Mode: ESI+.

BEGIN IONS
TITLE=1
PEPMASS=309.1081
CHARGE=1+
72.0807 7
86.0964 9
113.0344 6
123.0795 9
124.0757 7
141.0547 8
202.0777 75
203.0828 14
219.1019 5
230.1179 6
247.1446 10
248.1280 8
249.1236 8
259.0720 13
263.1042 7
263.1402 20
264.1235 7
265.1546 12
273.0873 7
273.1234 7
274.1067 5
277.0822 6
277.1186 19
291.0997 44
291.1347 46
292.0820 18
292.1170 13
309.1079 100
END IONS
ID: Ion formula probably C14H17N2O6+. A better scan would help confirm this. Eluted at 170 s.

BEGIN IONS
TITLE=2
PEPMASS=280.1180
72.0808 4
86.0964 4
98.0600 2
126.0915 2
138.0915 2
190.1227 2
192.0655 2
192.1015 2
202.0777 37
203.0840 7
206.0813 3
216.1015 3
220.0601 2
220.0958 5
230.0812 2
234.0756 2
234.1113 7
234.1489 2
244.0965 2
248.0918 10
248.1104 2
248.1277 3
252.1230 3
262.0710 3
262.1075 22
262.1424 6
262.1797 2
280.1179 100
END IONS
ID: Composition C14H18NO5+; not identified further. Eluted at 173 s.

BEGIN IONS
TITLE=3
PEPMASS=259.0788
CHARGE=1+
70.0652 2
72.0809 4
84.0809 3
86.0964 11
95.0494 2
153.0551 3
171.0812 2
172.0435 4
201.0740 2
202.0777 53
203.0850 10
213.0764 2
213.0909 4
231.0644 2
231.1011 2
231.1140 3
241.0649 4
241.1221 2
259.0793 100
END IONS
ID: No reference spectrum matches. Formula: undetermined. Fragments with one fitting formula: 84.0809 C5H10N+, 72.0809 C4H10N+. Eluted at 167 s.

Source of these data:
Listed for the study as a whole: Synechococcus, environmental samples
Acquired on: Orbitrap Exploris 480
Preparation in this study: Seawater DOM extracted by PPL SPE, mixed with Synechococcus methanol extract, redissolved in 50% methanol. Hypersil Gold C18 column, water/acetonitrile with 0.1% formic acid gradient, Orbitrap Exploris 480, HESI positive mode, MS2 DDA.
This injection: material: DOM extract with medium algal extract (15 ug); method: Pos mode, MS2, Orbitrap Exploris 480, C18
Project: DOM Interlab Ring Trial LCMS - Lab 26
Keywords: LCMS, DOM, Algal, Interlab
